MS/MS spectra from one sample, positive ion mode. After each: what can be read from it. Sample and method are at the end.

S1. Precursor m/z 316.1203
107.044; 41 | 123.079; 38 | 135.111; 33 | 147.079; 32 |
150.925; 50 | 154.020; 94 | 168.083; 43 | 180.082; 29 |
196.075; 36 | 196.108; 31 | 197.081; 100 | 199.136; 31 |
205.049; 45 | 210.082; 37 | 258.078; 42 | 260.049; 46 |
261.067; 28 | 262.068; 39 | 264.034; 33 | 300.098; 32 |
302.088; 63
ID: Tentative composition C17H19ClN3O+. A better scan would help confirm this. Some main peaks are unassigned, so the spectrum may be mixed. tR 1.9 min.

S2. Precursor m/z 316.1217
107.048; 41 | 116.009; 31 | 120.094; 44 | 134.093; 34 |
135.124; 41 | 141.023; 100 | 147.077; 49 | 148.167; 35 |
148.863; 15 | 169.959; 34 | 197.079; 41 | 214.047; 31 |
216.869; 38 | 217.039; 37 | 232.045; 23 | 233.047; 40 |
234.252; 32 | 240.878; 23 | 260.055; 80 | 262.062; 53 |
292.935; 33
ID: The ion is C17H19ClN3O+. A better scan would help confirm this. Some main peaks are unassigned, so the spectrum may be mixed. tR 2.2 min.

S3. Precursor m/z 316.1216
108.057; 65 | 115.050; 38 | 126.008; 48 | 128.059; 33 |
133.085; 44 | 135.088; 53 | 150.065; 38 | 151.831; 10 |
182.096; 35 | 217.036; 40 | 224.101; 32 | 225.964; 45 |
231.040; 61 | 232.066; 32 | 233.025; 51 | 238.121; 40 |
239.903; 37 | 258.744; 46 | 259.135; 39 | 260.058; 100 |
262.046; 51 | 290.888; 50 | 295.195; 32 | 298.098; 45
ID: [M+H]+ of C17H18ClN3O, probably Bumetrizole, Cc1cc(-n2nc3ccc(Cl)cc3n2)c(O)c(C(C)(C)C)c1. Some main peaks are unassigned, so the spectrum may be mixed. tR 2.5 min.

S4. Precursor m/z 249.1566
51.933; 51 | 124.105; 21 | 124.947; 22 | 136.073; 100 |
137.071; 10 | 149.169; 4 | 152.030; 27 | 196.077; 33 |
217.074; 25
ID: The ion is C12H22N2NaO2+. A better scan would help confirm this. Some main peaks are unassigned, so the spectrum may be mixed. tR 2.6 min.

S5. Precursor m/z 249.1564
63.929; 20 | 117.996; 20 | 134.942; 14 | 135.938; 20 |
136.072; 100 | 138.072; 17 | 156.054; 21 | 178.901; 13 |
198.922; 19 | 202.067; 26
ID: The ion is C12H22N2NaO2+. A better scan would help confirm this. Some main peaks are unassigned, so the spectrum may be mixed. tR 2.7 min.

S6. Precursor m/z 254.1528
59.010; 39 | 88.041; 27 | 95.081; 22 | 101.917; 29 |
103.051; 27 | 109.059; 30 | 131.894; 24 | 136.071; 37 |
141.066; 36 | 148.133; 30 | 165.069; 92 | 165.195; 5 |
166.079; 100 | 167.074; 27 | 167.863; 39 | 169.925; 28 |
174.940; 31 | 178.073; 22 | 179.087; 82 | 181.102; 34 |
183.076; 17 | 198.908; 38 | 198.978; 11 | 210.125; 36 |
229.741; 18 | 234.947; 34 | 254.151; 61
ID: The ion is C17H20NO+. Some main peaks are unassigned, so the spectrum may be mixed. tR 2.8 min.

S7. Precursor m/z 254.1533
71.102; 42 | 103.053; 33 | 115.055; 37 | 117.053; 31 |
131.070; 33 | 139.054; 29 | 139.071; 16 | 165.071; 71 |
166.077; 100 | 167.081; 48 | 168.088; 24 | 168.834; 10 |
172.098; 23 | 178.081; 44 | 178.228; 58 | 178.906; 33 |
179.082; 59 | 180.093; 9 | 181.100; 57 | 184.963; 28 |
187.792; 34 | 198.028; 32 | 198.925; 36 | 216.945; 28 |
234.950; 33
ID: The ion is C17H20NO+. Some main peaks are unassigned, so the spectrum may be mixed. tR 2.8 min.

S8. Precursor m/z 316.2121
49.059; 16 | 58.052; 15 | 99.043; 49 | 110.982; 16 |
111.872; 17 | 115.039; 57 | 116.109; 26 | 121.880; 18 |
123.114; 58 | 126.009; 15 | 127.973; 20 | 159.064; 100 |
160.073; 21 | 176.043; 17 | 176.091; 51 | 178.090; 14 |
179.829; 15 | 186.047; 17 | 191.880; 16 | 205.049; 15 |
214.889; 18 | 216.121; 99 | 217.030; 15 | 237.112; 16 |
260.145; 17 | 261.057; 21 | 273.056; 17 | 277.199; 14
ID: Tentative composition C16H30NO5+. Some main peaks are unassigned, so the spectrum may be mixed. tR 2.9 min.

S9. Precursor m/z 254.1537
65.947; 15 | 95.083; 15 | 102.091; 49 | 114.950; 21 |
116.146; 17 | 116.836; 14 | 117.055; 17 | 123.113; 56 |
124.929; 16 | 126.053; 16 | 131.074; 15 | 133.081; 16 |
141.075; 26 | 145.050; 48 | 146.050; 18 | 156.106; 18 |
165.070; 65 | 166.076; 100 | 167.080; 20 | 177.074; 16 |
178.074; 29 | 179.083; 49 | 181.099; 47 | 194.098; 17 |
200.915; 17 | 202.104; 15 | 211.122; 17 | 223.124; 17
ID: Tentatively nefopam, CN1CCOC(c2ccccc2)c2ccccc2C1 (C17H19NO, [M+H]+). Some main peaks are unassigned, so the spectrum may be mixed. tR 3.0 min.

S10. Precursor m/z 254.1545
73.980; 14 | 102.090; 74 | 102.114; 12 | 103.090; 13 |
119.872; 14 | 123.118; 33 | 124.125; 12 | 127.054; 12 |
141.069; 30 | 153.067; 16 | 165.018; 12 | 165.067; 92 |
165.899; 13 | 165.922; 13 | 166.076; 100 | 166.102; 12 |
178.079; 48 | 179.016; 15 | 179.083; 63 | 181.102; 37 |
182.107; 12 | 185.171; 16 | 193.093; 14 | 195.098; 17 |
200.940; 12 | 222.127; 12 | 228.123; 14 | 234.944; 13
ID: Tentatively nefopam, CN1CCOC(c2ccccc2)c2ccccc2C1 (C17H19NO, [M+H]+). Some main peaks are unassigned, so the spectrum may be mixed. tR 3.0 min.

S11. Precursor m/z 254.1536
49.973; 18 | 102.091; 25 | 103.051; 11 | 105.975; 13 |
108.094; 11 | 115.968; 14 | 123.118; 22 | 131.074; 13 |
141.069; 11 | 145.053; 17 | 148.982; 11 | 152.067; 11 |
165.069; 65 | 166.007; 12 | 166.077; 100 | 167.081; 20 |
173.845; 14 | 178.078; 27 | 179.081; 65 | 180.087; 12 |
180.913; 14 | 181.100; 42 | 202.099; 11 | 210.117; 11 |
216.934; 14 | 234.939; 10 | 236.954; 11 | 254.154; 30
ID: Tentatively nefopam, CN1CCOC(c2ccccc2)c2ccccc2C1 (C17H19NO, [M+H]+). Confidence 0.61. tR 3.0 min.
Possible structures for C17H19NO [M+H]+ (probability): nefopam, CN1CCOC(c2ccccc2)c2ccccc2C1 (0.61); none of these (0.39)
Peak formulas, by exact mass: 102.091 C5H12NO+ (loss of C12H8); 123.118 C9H15+ (loss of C8H5NO); 141.069 C11H9+ (loss of C6H11NO); 165.069 C13H9+ (loss of C4H11NO); 181.100 C14H13+ (loss of C3H7NO); 254.154 C17H20NO+ precursor

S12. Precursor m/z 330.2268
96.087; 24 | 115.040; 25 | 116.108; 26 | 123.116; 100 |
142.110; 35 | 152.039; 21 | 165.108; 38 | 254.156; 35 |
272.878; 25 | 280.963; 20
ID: The ion is C17H32NO5+. A better scan would help confirm this. Some main peaks are unassigned, so the spectrum may be mixed. tR 3.1 min.

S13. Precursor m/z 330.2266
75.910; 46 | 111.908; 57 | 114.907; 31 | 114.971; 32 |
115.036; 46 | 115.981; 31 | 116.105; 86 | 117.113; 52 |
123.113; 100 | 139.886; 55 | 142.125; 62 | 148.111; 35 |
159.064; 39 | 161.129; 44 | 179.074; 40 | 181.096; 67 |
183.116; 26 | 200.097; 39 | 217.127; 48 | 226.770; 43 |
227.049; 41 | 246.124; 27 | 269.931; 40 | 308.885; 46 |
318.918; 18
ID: The ion is C17H32NO5+. A better scan would help confirm this. Some main peaks are unassigned, so the spectrum may be mixed. tR 3.1 min.

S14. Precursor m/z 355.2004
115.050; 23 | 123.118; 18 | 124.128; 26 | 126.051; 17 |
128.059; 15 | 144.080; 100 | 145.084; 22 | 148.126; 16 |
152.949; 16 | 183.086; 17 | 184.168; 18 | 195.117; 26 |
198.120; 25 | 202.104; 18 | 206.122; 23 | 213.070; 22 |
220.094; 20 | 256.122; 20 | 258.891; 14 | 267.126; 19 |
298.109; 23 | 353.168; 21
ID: The ion is C21H27N2O3+. A better scan would help confirm this. Confidence 0.96. tR 3.1 min.
Peak formulas, by exact mass: 115.050 C4H7N2O2+; 144.080 C10H10N+; 184.168 C11H22NO+ (loss of C10H5NO2); 195.117 C15H15+ (loss of C6H12N2O3); 220.094 C12H14NO3+ (loss of C9H13N)

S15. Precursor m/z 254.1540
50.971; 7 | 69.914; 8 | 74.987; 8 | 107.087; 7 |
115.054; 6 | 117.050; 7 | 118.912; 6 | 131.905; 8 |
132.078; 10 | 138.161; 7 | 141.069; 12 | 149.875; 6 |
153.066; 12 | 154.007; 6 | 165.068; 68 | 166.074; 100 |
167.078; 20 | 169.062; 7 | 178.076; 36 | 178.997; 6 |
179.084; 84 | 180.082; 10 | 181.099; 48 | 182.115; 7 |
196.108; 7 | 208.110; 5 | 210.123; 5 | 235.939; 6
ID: The ion is C17H20NO+. Confidence 1.00. tR 3.2 min.
Peak formulas, by exact mass: 107.087 C8H11+ (loss of C9H9NO); 115.054 C9H7+ (loss of C8H13NO); 141.069 C11H9+ (loss of C6H11NO); 165.068 C13H9+ (loss of C4H11NO); 179.084 C14H11+ (loss of C3H9NO); 181.099 C14H13+ (loss of C3H7NO); 208.110 C15H14N+ (loss of C2H6O)

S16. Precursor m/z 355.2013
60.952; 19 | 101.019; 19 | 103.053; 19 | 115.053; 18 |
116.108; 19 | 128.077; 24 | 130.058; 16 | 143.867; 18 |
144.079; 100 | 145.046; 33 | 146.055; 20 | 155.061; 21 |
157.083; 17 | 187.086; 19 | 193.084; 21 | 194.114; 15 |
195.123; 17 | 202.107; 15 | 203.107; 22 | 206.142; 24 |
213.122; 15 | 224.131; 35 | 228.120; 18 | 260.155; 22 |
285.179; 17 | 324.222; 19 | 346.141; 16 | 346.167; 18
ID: Tentative composition C21H27N2O3+. tR 3.2 min.

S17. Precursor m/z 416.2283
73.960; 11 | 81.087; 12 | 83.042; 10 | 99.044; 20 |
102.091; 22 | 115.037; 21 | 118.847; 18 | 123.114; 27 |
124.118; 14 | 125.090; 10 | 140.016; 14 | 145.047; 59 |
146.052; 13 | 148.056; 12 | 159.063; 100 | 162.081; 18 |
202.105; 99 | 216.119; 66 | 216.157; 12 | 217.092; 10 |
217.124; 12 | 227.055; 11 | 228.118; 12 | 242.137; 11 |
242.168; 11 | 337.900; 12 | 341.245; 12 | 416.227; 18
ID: Ion C20H34NO8+, likely [M+H]+ of C20H33NO8; structure open. A better scan would help confirm this. Confidence 0.92. tR 3.2 min.
Possible structures for C20H33NO8 [M+H]+ (probability): COC(=O)CCC(=O)OCCN1C(C)(C)CC(OC(=O)CCC(=O)O)CC1(C)C (in silico) (0.16); none of these (0.84)
Peak formulas, by exact mass: 99.044 C5H7O2+; 102.091 C5H12NO+; 115.037 C5H7O3+; 145.047 C6H9O4+; 159.063 C7H11O4+; 202.105 C9H16NO4+; 216.157 C11H22NO3+; 227.055 C10H11O6+ (loss of C10H23NO2); 242.137 C12H20NO4+ (loss of C8H14O4); 416.227 C20H34NO8+ precursor

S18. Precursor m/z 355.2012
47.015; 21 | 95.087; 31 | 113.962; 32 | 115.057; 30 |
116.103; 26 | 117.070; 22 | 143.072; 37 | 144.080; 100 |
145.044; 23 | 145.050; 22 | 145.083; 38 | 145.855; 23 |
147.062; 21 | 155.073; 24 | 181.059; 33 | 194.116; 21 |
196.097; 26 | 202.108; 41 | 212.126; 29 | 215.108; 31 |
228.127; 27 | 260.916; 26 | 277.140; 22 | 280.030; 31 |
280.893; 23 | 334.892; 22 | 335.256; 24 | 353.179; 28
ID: Tentative composition C21H27N2O3+. Some main peaks are unassigned, so the spectrum may be mixed. tR 3.2 min.

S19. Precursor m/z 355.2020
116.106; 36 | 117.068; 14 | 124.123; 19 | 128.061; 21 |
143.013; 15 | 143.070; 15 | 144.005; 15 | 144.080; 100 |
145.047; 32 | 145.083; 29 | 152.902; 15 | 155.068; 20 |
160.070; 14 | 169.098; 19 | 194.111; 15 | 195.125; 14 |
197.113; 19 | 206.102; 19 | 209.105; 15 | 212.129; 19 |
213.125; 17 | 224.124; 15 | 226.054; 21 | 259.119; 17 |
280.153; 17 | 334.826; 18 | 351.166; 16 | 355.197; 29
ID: Tentative composition C21H27N2O3+. Confidence 0.87. tR 3.2 min.
Peak formulas, by exact mass: 116.106 C6H14NO+; 117.068 C9H9+; 143.070 C7H11O3+; 144.080 C10H10N+; 155.068 C8H11O3+; 169.098 C8H13N2O2+ (loss of C13H14O); 212.129 C11H18NO3+ (loss of C10H9N); 355.197 C21H27N2O3+ precursor

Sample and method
Mass spectrometer: maXis
Extract: methanol
Dose: 10 µM
Run type: standard
Title: NIH Pharmacologically Active Library
Repository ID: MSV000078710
